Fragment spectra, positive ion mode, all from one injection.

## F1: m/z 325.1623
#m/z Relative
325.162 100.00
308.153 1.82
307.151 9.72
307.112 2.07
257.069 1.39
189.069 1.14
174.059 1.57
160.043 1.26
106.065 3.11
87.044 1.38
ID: Ion formula probably C15H26NaO6+. A better scan would help confirm this. It comes off at 1.6 min.

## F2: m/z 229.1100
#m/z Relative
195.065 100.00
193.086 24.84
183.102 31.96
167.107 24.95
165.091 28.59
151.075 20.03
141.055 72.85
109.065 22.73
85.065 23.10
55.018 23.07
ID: Low-mass fragments fit 85.065 C5H9O+, 55.018 C3H3O+. It comes off at 1.5 min.

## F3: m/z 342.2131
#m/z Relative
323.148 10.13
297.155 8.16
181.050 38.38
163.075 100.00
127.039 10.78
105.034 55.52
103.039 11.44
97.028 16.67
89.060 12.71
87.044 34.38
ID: Likely formula C14H28O8 ([M+NH4]+, ion C14H32NO8+). A better scan would help confirm this. It comes off at 1.6 min.
Peak formulas, by exact mass: m/z 297.155 C12H25O8+ loss of C2H7N; m/z 181.050 C9H9O4+; m/z 163.075 C10H11O2+; m/z 127.039 C6H7O3+; m/z 105.034 C7H5O+; m/z 103.039 C4H7O3+; m/z 97.028 C5H5O2+; m/z 89.060 C4H9O2+; m/z 87.044 C4H7O2+
Ranked candidates for C14H28O8 [M+NH4]+: CCOC(=O)COCCOCCOCCOCCOCCO 0.10; not listed 0.90

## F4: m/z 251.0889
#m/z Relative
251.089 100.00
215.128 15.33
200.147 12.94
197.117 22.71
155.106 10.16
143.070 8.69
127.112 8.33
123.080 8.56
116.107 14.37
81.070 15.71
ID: Likely formula C11H16O5 ([M+Na]+, ion C11H16NaO5+). A better scan would help confirm this. It comes off at 1.6 min.
Peak formulas, by exact mass: m/z 251.089 C11H16NaO5+ (precursor); m/z 155.106 C9H15O2+ loss of C2HNaO3; m/z 143.070 C7H11O3+; m/z 127.112 C8H15O+; m/z 123.080 C8H11O+; m/z 81.070 C6H9+

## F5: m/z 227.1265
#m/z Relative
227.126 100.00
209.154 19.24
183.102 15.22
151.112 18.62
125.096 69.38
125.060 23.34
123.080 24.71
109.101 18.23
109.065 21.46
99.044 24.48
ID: Tentative formulas, best first: C12H19O4+, score 0.84. Under C12H19O4+: assigned ions: 183.102 C10H15O3+, 151.112 C10H15O+, 125.096 C8H13O+, 125.060 C7H9O2+, 123.080 C8H11O+, 109.101 C8H13+, 109.065 C7H9O+, 99.044 C5H7O2+. It comes off at 1.6 min.

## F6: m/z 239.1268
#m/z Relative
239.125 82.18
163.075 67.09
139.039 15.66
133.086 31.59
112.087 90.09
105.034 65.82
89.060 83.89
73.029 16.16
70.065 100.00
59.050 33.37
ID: Low-mass fragments fit 133.086 C6H13O3+, 112.087 C5H10N3+, 89.060 C4H9O2+, 73.029 C3H5O2+, 70.065 C4H8N+, 59.050 C3H7O+. It comes off at 1.5 min.

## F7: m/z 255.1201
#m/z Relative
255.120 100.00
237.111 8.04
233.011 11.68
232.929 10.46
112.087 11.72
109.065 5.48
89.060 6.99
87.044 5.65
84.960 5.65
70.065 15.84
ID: Low-mass fragments fit 89.060 C4H9O2+, 87.044 C4H7O2+, 70.065 C4H8N+. It comes off at 1.6 min.

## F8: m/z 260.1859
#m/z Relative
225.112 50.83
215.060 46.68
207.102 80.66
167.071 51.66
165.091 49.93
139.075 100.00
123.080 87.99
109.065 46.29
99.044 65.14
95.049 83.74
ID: Likely formula C13H22O4 ([M+NH4]+, ion C13H26NO4+). A better scan would help confirm this. It comes off at 1.6 min.
Peak formulas, by exact mass: m/z 165.091 C10H13O2+ loss of C3H13NO2; m/z 139.075 C8H11O2+; m/z 123.080 C8H11O+; m/z 109.065 C7H9O+; m/z 99.044 C5H7O2+; m/z 95.049 C6H7O+

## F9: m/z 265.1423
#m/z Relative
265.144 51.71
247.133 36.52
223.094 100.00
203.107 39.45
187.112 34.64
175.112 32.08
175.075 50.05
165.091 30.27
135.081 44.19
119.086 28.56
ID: Likely formula C15H20O4 ([M+H]+, ion C15H21O4+). It comes off at 1.5 min.
Peak formulas, by exact mass: m/z 265.144 C15H21O4+ (precursor); m/z 247.133 C15H19O3+ loss of H2O; m/z 203.107 C13H15O2+ loss of C2H6O2; m/z 187.112 C13H15O+ loss of C2H6O3; m/z 175.112 C12H15O+ loss of C3H6O3; m/z 175.075 C11H11O2+ loss of C4H10O2; m/z 165.091 C10H13O2+; m/z 135.081 C9H11O+; m/z 119.086 C9H11+

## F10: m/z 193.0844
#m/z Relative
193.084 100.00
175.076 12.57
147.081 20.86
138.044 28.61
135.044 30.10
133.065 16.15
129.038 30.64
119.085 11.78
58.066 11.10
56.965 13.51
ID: Ion formula probably C9H14NaO3+. The call may need more than this one scan. It comes off at 1.5 min.

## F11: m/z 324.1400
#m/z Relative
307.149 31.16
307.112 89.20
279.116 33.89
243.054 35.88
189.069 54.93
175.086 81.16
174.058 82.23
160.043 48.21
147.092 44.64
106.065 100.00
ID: Low-mass fragments fit 106.065 C7H8N+. It comes off at 1.5 min.

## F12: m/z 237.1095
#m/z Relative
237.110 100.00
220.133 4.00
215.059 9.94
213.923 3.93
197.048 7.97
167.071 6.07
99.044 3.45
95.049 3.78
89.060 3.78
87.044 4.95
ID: Low-mass fragments fit 99.044 C5H7O2+, 95.049 C6H7O+, 89.060 C4H9O2+, 87.044 C4H7O2+. It comes off at 1.5 min.

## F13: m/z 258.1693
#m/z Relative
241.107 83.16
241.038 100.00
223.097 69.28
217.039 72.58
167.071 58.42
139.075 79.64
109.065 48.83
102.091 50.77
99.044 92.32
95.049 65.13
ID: Ion formula C13H24NO4+; adduct and structure open. It comes off at 1.6 min.
Peak formulas, by exact mass: m/z 139.075 C8H11O2+; m/z 109.065 C7H9O+; m/z 99.044 C5H7O2+; m/z 95.049 C6H7O+

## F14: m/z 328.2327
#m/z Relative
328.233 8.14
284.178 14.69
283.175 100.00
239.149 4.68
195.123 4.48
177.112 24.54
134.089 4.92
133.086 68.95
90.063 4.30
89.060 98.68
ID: [M+NH4]+ of C14H30O7; best candidate, uncertain: CCOCCOCCOCCOCCOCCOCCO. Likely class: Organooxygen compounds. It comes off at 1.6 min.
Peak formulas, by exact mass: m/z 328.233 C14H34NO7+ (precursor); m/z 283.175 C12H27O7+ loss of C2H7N; m/z 239.149 C10H23O6+ loss of C4H11NO; m/z 195.123 C8H19O5+; m/z 177.112 C8H17O4+; m/z 133.086 C6H13O3+; m/z 89.060 C4H9O2+
Ranked candidates for C14H30O7 [M+NH4]+: CCOCCOCCOCCOCCOCCOCCO 0.63; not listed 0.37

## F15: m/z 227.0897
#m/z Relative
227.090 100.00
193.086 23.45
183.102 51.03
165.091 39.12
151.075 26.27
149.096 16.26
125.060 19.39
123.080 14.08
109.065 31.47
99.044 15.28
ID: Ion formula C9H16NaO5+; adduct and structure open. This ion alone may not settle the call. It comes off at 1.5 min.

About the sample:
Species: Homo sapiens
Mass spectrometer: Q Exactive
Run details: material: oral cavity swab; time: day 6; extract: ethanol-water (9:1); method: C18 reverse phase, positive ESI, Q Exactive
Repository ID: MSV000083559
